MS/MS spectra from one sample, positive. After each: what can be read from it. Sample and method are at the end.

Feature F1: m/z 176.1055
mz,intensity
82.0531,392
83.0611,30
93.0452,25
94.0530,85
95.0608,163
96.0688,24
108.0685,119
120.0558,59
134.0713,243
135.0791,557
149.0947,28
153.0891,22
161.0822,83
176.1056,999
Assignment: Small ions: 161.0822 C8H9N4+, 134.0713 C7H8N3+, 120.0558 C6H6N3+, 83.0611 C4H7N2+. Formula: undetermined. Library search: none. RT = 3 s

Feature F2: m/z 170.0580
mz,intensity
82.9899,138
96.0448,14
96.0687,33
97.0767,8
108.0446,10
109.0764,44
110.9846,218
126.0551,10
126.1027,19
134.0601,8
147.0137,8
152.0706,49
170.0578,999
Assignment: Neutral losses: C3H9N to 110.9846. Small ions: 96.0448 C5H6NO+. Formula: undetermined. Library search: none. RT = 19 s

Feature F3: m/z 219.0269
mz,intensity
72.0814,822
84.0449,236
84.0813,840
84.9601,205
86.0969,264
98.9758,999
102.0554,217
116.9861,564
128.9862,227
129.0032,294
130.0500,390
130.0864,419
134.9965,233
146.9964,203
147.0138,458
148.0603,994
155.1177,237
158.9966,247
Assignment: Small ions: 130.0500 C5H8NO3+, 102.0554 C4H8NO2+, 84.0449 C4H6NO+. Possible markers: 84.0449 (glutamate or glutamine fragment). Formula: undetermined. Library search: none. RT = 19 s

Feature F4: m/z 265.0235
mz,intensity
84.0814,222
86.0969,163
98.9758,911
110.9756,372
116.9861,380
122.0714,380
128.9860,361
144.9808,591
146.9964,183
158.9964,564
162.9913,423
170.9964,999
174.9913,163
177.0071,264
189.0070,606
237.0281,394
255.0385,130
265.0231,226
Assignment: Reads as calcium adduct ion (CaC7H13O8+). (p = 0.97). RT = 20 s

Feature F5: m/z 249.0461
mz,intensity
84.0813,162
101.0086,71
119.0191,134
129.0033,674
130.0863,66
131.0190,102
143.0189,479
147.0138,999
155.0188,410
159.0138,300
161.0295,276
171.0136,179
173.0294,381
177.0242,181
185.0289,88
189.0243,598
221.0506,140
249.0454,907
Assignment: Neutral losses: CO to 221.0506, C2H4O2 to 189.0243. Formula: undetermined. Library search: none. RT = 20 s

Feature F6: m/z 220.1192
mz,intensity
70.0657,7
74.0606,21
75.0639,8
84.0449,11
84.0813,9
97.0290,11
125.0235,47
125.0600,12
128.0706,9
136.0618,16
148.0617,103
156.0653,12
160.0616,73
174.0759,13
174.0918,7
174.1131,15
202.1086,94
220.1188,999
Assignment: Neutral losses: H2O to 202.1086. Peaks explained: 202.1086 C10H12N5+, 160.0616 C7H6N5+, 148.0617 C6H6N5+, 74.0606 C3H8NO+. [M+H]+ of C10H13N5O; best candidate, uncertain: Zeatin, CC(=CCNc1nc[nH]c2ncnc1-2)CO. (p = 0.50). RT = 22 s.
Ranked candidates for C10H13N5O [M+H]+: 50% Zeatin, CC(=CCNc1nc[nH]c2ncnc1-2)CO | 22% [1-(7H-purin-6-yl)pyrrolidin-2-yl]methanol, OCC1CCCN1c1ncnc2nc[nH]c12 | 6% 1-(7H-purin-6-yl)piperidin-4-ol, OC1CCN(c2ncnc3nc[nH]c23)CC1 | 22% not listed

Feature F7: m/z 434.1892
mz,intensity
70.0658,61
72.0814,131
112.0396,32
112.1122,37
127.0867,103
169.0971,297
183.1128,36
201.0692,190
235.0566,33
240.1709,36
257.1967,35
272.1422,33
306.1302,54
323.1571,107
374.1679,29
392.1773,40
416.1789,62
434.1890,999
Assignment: Neutral losses: H2O to 416.1789. Assigned ions: 323.1571 C12H27N4O2S2+, 169.0971 C8H13N2O2+, 72.0814 C4H10N+. Likely formula C17H31N5O4S2 ([M+H]+, ion C17H32N5O4S2+). Class: Carboxylic acids and derivatives. (p = 0.87). RT = 24 s

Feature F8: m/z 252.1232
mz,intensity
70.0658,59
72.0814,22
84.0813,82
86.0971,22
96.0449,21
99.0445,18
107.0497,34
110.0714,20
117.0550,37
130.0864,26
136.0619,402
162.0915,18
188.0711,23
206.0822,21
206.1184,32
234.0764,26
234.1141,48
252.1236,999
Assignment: Neutral losses: H2O to 234.1141. Peaks explained: 206.1184 C12H16NO2+, 130.0864 C6H12NO2+, 117.0550 C5H9O3+, 107.0497 C7H7O+, 84.0813 C5H10N+, 70.0658 C4H8N+. Ion formula probably C13H18NO4+. RT = 25 s

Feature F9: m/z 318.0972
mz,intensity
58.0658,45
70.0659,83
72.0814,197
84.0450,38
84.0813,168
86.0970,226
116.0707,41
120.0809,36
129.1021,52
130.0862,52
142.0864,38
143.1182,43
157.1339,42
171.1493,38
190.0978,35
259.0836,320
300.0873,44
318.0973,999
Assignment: Neutral losses: H2O to 300.0873. Small ions: 130.0862 C6H12NO2+, 86.0970 C5H12N+, 84.0813 C5H10N+, 72.0814 C4H10N+, 58.0658 C3H8N+. Possible markers: 86.0970 (leucine or isoleucine immonium), 84.0813 (lysine or pipecolate immonium). Formula: undetermined. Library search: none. RT = 26 s

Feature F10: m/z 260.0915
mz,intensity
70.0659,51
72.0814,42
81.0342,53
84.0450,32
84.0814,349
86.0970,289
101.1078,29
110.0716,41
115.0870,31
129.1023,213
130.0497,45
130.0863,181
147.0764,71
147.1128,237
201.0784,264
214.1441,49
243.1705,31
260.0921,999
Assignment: Ion formula probably C14H14NO4+. This spectrum alone may not be enough to confirm it. RT = 27 s

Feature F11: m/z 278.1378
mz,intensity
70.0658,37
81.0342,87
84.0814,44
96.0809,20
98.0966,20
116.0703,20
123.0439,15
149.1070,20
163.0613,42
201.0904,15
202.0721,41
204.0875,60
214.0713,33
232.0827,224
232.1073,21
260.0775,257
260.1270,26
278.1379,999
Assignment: Neutral losses: H2O to 260.1270. Small ions: 98.0966 C6H12N+, 96.0809 C6H10N+, 84.0814 C5H10N+, 81.0342 C5H5O+, 70.0658 C4H8N+. Possible markers: 84.0814 (lysine or pipecolate immonium). Formula: undetermined. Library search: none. RT = 27 s

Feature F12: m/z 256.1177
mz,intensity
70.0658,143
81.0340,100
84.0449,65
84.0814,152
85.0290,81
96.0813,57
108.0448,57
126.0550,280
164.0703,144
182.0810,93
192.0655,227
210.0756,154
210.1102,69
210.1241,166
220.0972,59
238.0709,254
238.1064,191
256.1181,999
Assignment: Neutral losses: 2 H2O to 220.0972, C2H6O to 210.0756. Assigned ions: 210.0756 C10H12NO4+, 192.0655 C10H10NO3+, 126.0550 C6H8NO2+, 84.0814 C5H10N+. Ion formula probably C12H18NO5+. (p = 0.66). RT = 28 s

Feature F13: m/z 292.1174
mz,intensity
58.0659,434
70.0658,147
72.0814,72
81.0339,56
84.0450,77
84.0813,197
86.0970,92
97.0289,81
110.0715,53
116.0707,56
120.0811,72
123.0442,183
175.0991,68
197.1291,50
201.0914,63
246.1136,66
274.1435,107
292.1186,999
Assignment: Neutral losses: CH2O2 to 246.1136. Fragments: 123.0442 C7H7O2+, 84.0813 C5H10N+, 58.0659 C3H8N+. Ion formula probably C15H18NO5+. (p = 0.53). RT = 29 s

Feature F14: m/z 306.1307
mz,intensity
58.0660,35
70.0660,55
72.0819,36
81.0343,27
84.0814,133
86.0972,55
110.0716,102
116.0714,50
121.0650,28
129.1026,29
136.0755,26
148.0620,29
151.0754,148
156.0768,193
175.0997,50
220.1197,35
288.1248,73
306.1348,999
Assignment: Small ions: 156.0768 C6H10N3O2+, 148.0620 C6H6N5+, 116.0714 C5H10NO2+, 110.0716 C5H8N3+, 84.0814 C5H10N+. Possible markers: 110.0716 (histidine immonium), 84.0814 (lysine or pipecolate immonium). Tentative formulas, best first: C12H16N7O3+ (68% of fragment height). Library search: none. RT = 30 s

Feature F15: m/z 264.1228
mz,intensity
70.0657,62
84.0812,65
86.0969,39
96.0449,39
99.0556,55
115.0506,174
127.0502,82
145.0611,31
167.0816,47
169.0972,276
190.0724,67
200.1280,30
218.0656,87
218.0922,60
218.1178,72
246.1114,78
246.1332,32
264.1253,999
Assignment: Neutral losses: CH2O2 to 218.1178. Small ions: 169.0972 C8H13N2O2+, 127.0502 C5H7N2O2+, 115.0506 C4H7N2O2+, 84.0812 C5H10N+, 70.0657 C4H8N+. Possible markers: 84.0812 (lysine or pipecolate immonium), 70.0657 (proline immonium). Formula: undetermined. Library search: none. RT = 30 s

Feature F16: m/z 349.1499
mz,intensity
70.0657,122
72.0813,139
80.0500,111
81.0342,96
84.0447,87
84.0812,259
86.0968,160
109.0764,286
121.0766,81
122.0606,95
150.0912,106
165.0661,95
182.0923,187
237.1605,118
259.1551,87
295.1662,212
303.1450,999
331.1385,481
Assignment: Neutral losses: CH2O2 to 303.1450. Ion formula probably C16H21N4O5+. This ion alone may not settle the call. (p = 0.55). RT = 31 s

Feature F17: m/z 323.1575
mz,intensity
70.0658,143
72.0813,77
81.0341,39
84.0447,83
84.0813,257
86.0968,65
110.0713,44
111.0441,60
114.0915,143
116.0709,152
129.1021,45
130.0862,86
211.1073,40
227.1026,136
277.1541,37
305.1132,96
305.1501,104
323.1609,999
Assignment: Small ions: 130.0862 C6H12NO2+, 116.0709 C5H10NO2+, 114.0915 C6H12NO+, 84.0813 C5H10N+, 70.0658 C4H8N+. Possible markers: 84.0813 (lysine or pipecolate immonium), 70.0658 (proline immonium). Tentative formulas, best first: C14H24N2NaO5+ (78% of fragment height). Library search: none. RT = 31 s

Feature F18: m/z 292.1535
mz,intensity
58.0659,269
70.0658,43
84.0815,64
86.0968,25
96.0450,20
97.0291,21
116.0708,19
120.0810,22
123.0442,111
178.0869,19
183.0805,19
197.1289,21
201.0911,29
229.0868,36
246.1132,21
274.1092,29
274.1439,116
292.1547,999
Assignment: Neutral losses: H2O to 274.1439, C3H9NO2 to 201.0911. Small ions: 123.0442 C7H7O2+, 120.0810 C8H10N+, 86.0968 C5H12N+, 84.0815 C5H10N+, 70.0658 C4H8N+. Possible markers: 84.0815 (lysine or pipecolate immonium), 70.0658 (proline immonium). Formula: undetermined. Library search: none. RT = 31 s

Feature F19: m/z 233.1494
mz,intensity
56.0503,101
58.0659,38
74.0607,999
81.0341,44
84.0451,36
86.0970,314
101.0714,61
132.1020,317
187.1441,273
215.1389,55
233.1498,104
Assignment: Neutral losses: CH2O2 to 187.1441. Peaks explained: 187.1441 C9H19N2O2+, 132.1020 C6H14NO2+, 86.0970 C5H12N+, 74.0607 C3H8NO+. Likely formula C10H20N2O4 ([M+H]+, ion C10H21N2O4+). Class: Carboxylic acids and derivatives. (p = 0.99). RT = 31 s.
Ranked candidates for C10H20N2O4 [M+H]+: 30% Threonylleucine, CC(C)CC(NC(=O)C(N)C(C)O)C(=O)O | 10% Thr-Ile, CCC(C)C(NC(=O)C(N)C(C)O)C(=O)O | 60% not listed

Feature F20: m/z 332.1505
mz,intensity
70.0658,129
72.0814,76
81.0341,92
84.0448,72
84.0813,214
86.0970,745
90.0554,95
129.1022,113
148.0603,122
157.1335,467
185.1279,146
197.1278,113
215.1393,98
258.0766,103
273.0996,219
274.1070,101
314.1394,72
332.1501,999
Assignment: Tentative formulas, best first: C19H18N5O+ (62% of fragment height). If right, neutral C19H17N5O, [M+H]+. Assuming C19H18N5O+: fragment formulas: 84.0813 C5H10N+, 81.0341 C5H5O+, 72.0814 C4H10N+, 70.0658 C4H8N+. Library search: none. RT = 32 s

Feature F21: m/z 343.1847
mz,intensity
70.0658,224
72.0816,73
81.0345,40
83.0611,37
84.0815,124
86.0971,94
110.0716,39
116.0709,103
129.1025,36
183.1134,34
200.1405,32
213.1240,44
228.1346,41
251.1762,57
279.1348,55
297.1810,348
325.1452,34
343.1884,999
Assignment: Neutral losses: CH2O2 to 297.1810. Fragments: 297.1810 C15H25N2O4+, 70.0658 C4H8N+. Ion formula probably C16H27N2O6+. (p = 0.78). RT = 32 s

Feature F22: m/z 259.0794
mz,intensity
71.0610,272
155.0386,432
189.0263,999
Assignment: Fragment formulas: 189.0263 C5H9N4S2+, 155.0386 C5H7N4S+, 71.0610 C3H7N2+. Likely N=C(N)CCSCc1csc(N=C(N)N)n1 (C8H14N6S2, [M+H]+). Class: Azoles. (p = 0.72). RT = 33 s.
Ranked candidates for C8H14N6S2 [M+H]+: 72% N=C(N)CCSCc1csc(N=C(N)N)n1 | 28% not listed

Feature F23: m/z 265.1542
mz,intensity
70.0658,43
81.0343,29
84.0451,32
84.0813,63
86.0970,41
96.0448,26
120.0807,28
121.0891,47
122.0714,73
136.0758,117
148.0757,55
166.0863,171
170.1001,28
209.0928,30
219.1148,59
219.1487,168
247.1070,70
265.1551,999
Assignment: Neutral losses: CH2O2 to 219.1487, C4H8 to 209.0928. Assigned ions: 219.1487 C13H19N2O+, 166.0863 C9H12NO2+, 136.0758 C8H10NO+, 84.0813 C5H10N+. Likely formula C14H20N2O3 ([M+H]+, ion C14H21N2O3+). (p = 0.76). RT = 33 s

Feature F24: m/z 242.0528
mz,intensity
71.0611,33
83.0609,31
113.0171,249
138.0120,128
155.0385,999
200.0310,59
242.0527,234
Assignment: Fragments: 155.0385 C5H7N4S+, 113.0171 C4H5N2S+. Likely N#CCCSCc1csc(N=C(N)N)n1 (C8H11N5S2, [M+H]+). Class: Azoles. (p = 0.73). RT = 34 s.
Ranked candidates for C8H11N5S2 [M+H]+: 73% N#CCCSCc1csc(N=C(N)N)n1 | 27% not listed

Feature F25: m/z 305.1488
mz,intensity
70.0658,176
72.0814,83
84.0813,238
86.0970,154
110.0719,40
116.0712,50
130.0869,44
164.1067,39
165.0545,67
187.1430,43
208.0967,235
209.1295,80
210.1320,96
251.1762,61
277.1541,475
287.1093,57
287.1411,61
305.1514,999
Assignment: Neutral losses: CO to 277.1541. Ion formula C16H21N2O4+; adduct and structure open. A better scan would help confirm this. (p = 0.95). RT = 34 s

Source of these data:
Species: Homo sapiens
Mass spectrometer: Q Exactive
Treatment: anti-inflammatory diet
Clinical group: rheumatoid arthritis
Time: visit T1
Material: feces
Method: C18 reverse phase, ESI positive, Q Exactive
Extract: methanol-water (1:1)
Title: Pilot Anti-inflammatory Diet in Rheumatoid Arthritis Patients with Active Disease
Tags: rheumatoid arthritis, diet
